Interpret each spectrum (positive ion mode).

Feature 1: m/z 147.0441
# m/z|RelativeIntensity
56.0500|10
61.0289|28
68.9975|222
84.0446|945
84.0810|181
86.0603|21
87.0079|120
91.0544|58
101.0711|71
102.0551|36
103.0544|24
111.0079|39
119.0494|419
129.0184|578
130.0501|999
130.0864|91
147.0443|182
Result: Mass differences fit CO to 119.0494, C6H6 to 68.9975. Small ions: 91.0544 C7H7+, 84.0810 C5H10N+, 84.0446 C4H6NO+. Commonly read as 84.0810 (lysine or pipecolate immonium), 84.0446 (glutamate or glutamine fragment), though other structures fit. Retention time: 54 s.

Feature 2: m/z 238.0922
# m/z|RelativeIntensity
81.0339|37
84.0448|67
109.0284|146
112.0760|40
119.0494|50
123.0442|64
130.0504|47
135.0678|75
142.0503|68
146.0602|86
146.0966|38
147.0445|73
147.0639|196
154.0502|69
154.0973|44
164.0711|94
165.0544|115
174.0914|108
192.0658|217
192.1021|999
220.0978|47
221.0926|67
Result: The ion is C8H16NO7+. This scan alone may not settle the call. Much of the strong signal is not assigned to this ion. Retention time: 54 s.

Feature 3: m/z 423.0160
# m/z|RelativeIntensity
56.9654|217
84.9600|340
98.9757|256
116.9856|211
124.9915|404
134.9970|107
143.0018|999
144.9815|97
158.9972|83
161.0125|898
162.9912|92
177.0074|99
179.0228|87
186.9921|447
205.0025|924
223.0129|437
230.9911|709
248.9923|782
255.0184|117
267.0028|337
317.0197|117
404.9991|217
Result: Likely calcium adduct ion: CaC18H11N2O8+. Retention time: 54 s.

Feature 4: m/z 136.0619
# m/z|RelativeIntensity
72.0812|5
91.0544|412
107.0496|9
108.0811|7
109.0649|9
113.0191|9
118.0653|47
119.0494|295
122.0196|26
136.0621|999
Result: The ion is C5H6N5+. Retention time: 56 s.

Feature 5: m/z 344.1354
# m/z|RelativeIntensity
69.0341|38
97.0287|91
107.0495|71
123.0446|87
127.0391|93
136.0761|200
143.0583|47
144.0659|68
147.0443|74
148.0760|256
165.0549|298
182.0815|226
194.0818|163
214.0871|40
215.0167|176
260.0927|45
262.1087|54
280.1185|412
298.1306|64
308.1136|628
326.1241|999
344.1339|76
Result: [M+H]+ of C15H21NO8; probably N-Fructosyl tyrosine, O=C(O)C(Cc1ccc(O)cc1)NCC1(O)OC(CO)C(O)C1O or a near isomer. Retention time: 56 s.
Peak assignments: 344.1339 precursor; 326.1241 C15H20NO7+ loss of H2O; 308.1136 C15H18NO6+ loss of 2 H2O; 280.1185 C14H18NO5+ loss of CH2O2 + H2O; 262.1087 C14H16NO4+ loss of CH6O4; 260.0927 C14H14NO4+ loss of CH8O4; 194.0818 C10H12NO3+; 182.0815 C9H12NO3+; 165.0549 C9H9O3+; 148.0760 C9H10NO+; 147.0443 C9H7O2+; 144.0659 C6H10NO3+; 136.0761 C8H10NO+; 127.0391 C6H7O3+; 123.0446 C7H7O2+; 107.0495 C7H7O+; 97.0287 C5H5O2+
Structure candidates for C15H21NO8 [M+H]+, most likely first: 18% N-(1-deoxy-fructopyranos-1-yl)-tyrosine betaine, O=C(O)C(Cc1ccc(O)cc1)NCC1(O)OCC(O)C(O)C1O; 17% N-Fructosyl tyrosine, O=C(O)C(Cc1ccc(O)cc1)NCC1(O)OC(CO)C(O)C1O; 3% O=C(O)C(Cc1ccc(O)cc1)NCC(=O)C(O)C(O)C(O)CO; 62% other

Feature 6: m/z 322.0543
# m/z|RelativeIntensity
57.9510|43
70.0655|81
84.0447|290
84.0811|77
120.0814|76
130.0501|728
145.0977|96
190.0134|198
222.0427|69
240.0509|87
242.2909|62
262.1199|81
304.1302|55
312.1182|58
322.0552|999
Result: Formula candidates: C12H13NNaO8+ 0.61. The first would be C12H13NO8 as [M+Na]+. If C12H13NNaO8+: fragments: 240.0509 C10H10NO6+, 130.0501 C5H8NO3+, 120.0814 C8H10N+, 84.0811 C5H10N+, 84.0447 C4H6NO+, 70.0655 C4H8N+. Retention time: 59 s.

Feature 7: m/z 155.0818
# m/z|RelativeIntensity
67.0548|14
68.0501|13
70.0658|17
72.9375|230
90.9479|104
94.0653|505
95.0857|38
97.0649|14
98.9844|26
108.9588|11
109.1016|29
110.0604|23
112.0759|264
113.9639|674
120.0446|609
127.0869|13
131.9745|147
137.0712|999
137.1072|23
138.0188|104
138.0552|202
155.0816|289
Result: Ion C7H11N2O2+, likely [M+H]+ of C7H10N2O2; structure open. Retention time: 59 s.
Peak assignments: 155.0816 precursor; 138.0552 C7H8NO2+ loss of NH3; 137.0712 C7H9N2O+ loss of H2O; 120.0446 C7H6NO+ loss of H2O + NH3; 112.0759 C6H10NO+ loss of HNCO; 94.0653 C6H8N+ loss of CH3NO2

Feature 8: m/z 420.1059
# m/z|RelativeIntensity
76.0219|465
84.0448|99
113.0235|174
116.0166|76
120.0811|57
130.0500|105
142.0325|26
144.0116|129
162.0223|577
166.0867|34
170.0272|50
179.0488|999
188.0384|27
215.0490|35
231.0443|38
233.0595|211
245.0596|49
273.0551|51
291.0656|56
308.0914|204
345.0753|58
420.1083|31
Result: Ion C15H22N3O9S+, likely [M+H]+ of C15H21N3O9S; structure open. Likely class: Carboxylic acids and derivatives. Retention time: 60 s.
Peak assignments: 420.1083 precursor; 345.0753 C13H17N2O7S+ loss of C2H5NO2; 308.0914 C10H18N3O6S+; 291.0656 C10H15N2O6S+; 273.0551 C10H13N2O5S+; 245.0596 C9H13N2O4S+; 233.0595 C8H13N2O4S+; 170.0272 C7H8NO2S+; 162.0223 C5H8NO3S+; 144.0116 C5H6NO2S+; 130.0500 C5H8NO3+; 120.0811 C8H10N+; 116.0166 C4H6NOS+; 113.0235 C5H5O3+; 84.0448 C4H6NO+; 76.0219 C2H6NS+

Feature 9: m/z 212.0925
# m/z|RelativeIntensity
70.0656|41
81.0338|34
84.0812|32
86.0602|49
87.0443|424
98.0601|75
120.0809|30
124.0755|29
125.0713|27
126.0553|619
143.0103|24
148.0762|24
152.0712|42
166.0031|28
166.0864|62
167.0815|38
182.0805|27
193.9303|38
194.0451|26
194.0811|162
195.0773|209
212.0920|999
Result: Ion C10H14NO4+, likely [M+H]+ of C10H13NO4; structure open. Retention time: 63 s.
Peak assignments: 212.0920 precursor; 194.0811 C10H12NO3+ loss of H2O; 166.0864 C9H12NO2+ loss of CH2O2; 152.0712 C8H10NO2+ loss of C2H4O2; 126.0553 C6H8NO2+ loss of C4H6O2; 124.0755 C7H10NO+ loss of C3H4O3; 120.0809 C8H10N+ loss of C2H4O4; 98.0601 C5H8NO+; 87.0443 C4H7O2+; 86.0602 C4H8NO+; 84.0812 C5H10N+; 81.0338 C5H5O+; 70.0656 C4H8N+

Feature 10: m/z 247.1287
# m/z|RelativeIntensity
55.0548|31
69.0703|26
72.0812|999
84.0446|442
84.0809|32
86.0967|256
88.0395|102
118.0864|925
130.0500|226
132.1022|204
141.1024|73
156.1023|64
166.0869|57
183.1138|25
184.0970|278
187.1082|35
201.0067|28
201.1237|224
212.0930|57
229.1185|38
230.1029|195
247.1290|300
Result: Tentatively gamma-glutamylvaline, CC(C)C(NC(=O)CCC(N)C(=O)O)C(=O)O (C10H18N2O5, [M+H]+). Likely class: Carboxylic acids and derivatives. Retention time: 65 s.
Peak assignments: 247.1290 precursor; 230.1029 C10H16NO5+ loss of NH3; 212.0930 C10H14NO4+ loss of H2O + NH3; 201.1237 C9H17N2O3+ loss of CH2O2; 184.0970 C9H14NO3+ loss of CH5NO2; 166.0869 C9H12NO2+ loss of CH7NO3; 156.1023 C8H14NO2+ loss of C2H5NO3; 141.1024 C7H13N2O+; 132.1022 C6H14NO2+; 130.0500 C5H8NO3+; 118.0864 C5H12NO2+; 88.0395 C3H6NO2+; 86.0967 C5H12N+; 84.0446 C4H6NO+; 72.0812 C4H10N+
Structure candidates for C10H18N2O5 [M+H]+, most likely first: 68% gamma-glutamylvaline, CC(C)C(NC(=O)CCC(N)C(=O)O)C(=O)O; 4% 2-amino-5-[[(1S)-1-carboxybutyl]amino]-5-oxopentanoic acid, CCCC(NC(=O)CCC(N)C(=O)O)C(=O)O; 28% other

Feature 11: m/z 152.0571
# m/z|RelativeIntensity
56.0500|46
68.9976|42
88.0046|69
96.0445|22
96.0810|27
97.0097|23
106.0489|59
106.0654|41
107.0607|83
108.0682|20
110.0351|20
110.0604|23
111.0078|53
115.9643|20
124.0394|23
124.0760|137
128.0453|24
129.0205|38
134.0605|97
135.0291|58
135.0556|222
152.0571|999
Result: The ion is C5H6N5O+. Retention time: 69 s.

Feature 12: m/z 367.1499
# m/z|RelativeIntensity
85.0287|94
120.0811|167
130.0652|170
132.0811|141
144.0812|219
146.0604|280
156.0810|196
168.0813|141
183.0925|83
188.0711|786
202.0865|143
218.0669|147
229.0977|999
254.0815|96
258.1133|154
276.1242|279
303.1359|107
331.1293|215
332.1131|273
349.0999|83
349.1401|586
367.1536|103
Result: [M+H]+ of C17H22N2O7; probably 1-beta-D-Glucopyranosyl-L-tryptophan, NC(Cc1cn(C2OC(CO)C(O)C(O)C2O)c2ccccc12)C(=O)O or a near isomer. Retention time: 70 s.
Peak assignments: 367.1536 precursor; 349.1401 C17H21N2O6+ loss of H2O; 332.1131 C17H18NO6+ loss of H2O + NH3; 331.1293 C17H19N2O5+ loss of 2 H2O; 276.1242 C15H18NO4+ loss of C2H5NO3; 258.1133 C15H16NO3+; 254.0815 C15H12NO3+; 229.0977 C13H13N2O2+; 218.0669 C8H12NO6+; 202.0865 C12H12NO2+; 188.0711 C11H10NO2+; 183.0925 C12H11N2+; 168.0813 C12H10N+; 156.0810 C11H10N+; 146.0604 C9H8NO+; 144.0812 C10H10N+; 132.0811 C9H10N+; 130.0652 C9H8N+; 120.0811 C8H10N+; 85.0287 C4H5O2+
Structure candidates for C17H22N2O7 [M+H]+, most likely first: 30% Tryptophan 2-C-mannoside, NC(Cc1c(C2OC(CO)C(O)C(O)C2O)[nH]c2ccccc12)C(=O)O; 22% 1-beta-D-Glucopyranosyl-L-tryptophan, NC(Cc1cn(C2OC(CO)C(O)C(O)C2O)c2ccccc12)C(=O)O; 3% O=C(O)C1Cc2c([nH]c3ccccc23)C(C(O)C(O)C(O)C(O)CO)N1; 45% other

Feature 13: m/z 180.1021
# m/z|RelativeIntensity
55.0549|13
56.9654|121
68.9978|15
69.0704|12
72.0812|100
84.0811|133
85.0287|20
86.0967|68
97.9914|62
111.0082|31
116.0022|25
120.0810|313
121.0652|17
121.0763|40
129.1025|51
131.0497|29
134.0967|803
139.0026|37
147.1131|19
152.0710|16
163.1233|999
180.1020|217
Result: Ion C10H14NO2+, likely [M+H]+ of C10H13NO2; structure open. Retention time: 72 s.
Peak assignments: 180.1020 precursor; 134.0967 C9H12N+ loss of CH2O2; 120.0810 C8H10N+ loss of C2H4O2; 84.0811 C5H10N+ loss of C5H4O2; 72.0812 C4H10N+

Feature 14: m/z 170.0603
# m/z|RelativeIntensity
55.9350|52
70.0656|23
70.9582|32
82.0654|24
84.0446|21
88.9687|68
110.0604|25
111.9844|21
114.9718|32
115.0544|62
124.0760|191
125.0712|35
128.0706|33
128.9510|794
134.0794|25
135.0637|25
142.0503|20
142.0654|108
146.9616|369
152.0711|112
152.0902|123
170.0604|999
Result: The ion is C11H8NO+. Much of the strong signal is not assigned to this ion. Retention time: 72 s.

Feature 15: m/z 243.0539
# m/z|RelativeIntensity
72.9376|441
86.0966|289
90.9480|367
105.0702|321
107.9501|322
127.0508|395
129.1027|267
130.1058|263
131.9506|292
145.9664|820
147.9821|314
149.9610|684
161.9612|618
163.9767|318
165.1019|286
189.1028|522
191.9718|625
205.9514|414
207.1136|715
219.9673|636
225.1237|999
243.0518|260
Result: The ion is C11H12KN2O2+. This ion alone may not settle the call. Much of the strong signal is not assigned to this ion. Retention time: 73 s.

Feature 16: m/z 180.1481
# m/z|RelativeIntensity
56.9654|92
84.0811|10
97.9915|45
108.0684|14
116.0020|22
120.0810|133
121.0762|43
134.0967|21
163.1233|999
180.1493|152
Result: Small ions: 163.1233 C10H15N2+, 120.0810 C8H10N+. Retention time: 75 s.

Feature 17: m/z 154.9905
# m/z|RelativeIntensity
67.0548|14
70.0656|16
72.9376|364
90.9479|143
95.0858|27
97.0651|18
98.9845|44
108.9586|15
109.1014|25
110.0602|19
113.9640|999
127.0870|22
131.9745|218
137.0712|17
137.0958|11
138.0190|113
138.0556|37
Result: Reads as inorganic or metal-containing ion. Retention time: 76 s.

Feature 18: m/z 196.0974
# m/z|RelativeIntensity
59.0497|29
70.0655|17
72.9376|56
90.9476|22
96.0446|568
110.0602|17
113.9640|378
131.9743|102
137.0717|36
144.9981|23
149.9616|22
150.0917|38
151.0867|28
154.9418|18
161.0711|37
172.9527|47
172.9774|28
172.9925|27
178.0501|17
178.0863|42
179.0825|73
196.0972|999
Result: Tentative composition C10H14NO3+. This ion alone may not settle the call. Retention time: 77 s.
Peak assignments: 196.0972 precursor; 178.0863 C10H12NO2+ loss of H2O; 150.0917 C9H12NO+ loss of CH2O2; 96.0446 C5H6NO+; 59.0497 C3H7O+

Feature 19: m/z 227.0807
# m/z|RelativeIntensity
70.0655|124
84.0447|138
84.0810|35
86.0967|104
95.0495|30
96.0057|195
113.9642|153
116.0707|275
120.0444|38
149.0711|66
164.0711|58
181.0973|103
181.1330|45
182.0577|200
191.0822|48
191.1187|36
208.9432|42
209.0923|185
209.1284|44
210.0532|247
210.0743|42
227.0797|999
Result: [M+Na]+ of C11H12N2O2, probably Tryptophan, NC(Cc1c[nH]c2ccccc12)C(=O)O. Likely class: Indoles and derivatives. Retention time: 77 s.
Peak assignments: 227.0797 precursor; 210.0532 C11H9NNaO2+ loss of NH3; 191.0822 C10H11N2O2+ loss of CHNa; 182.0577 C10H9NNaO+ loss of CH3NO; 164.0711 C9H10NO2+ loss of C2H2NNa; 149.0711 C8H9N2O+ loss of C3H3NaO; 120.0444 C7H6NO+; 116.0707 C5H10NO2+; 96.0057 C2H3NNaO2+; 95.0495 C6H7O+; 84.0810 C5H10N+; 84.0447 C4H6NO+; 70.0655 C4H8N+
Structure candidates for C11H12N2O2 [M+Na]+, most likely first: 81% Tryptophan, NC(Cc1c[nH]c2ccccc12)C(=O)O; 19% other

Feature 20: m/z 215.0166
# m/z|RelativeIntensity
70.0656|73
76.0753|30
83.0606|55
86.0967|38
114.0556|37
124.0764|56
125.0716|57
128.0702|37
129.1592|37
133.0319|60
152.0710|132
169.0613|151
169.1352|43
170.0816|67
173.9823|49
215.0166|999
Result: No annotation. Retention time: 80 s.

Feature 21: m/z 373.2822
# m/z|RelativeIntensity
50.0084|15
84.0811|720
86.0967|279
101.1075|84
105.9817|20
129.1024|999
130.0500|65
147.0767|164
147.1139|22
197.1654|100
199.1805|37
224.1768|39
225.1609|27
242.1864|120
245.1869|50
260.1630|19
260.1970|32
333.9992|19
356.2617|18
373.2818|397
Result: Tentatively Leu-Lys-Leu, CC(C)CC(N)C(=O)NC(CCCCN)C(=O)NC(CC(C)C)C(=O)O or a related isomer (C18H36N4O4, [M+H]+). Retention time: 82 s.
Peak assignments: 373.2818 precursor; 245.1869 C12H25N2O3+; 242.1864 C12H24N3O2+; 197.1654 C11H21N2O+; 147.0767 C5H11N2O3+; 130.0500 C5H8NO3+; 129.1024 C6H13N2O+; 101.1075 C5H13N2+; 86.0967 C5H12N+; 84.0811 C5H10N+

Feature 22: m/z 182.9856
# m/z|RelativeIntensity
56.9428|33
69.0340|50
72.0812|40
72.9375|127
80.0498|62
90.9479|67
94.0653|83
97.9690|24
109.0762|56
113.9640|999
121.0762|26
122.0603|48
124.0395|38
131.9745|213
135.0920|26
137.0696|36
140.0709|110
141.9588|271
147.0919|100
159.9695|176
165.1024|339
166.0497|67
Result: Reads as inorganic or metal-containing ion. Retention time: 82 s.

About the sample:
Instrument: Q Exactive
Material: Fries
Method: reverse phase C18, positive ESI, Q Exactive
Extract: methanol-water 1:1
Title: Burger ingredients common human diet
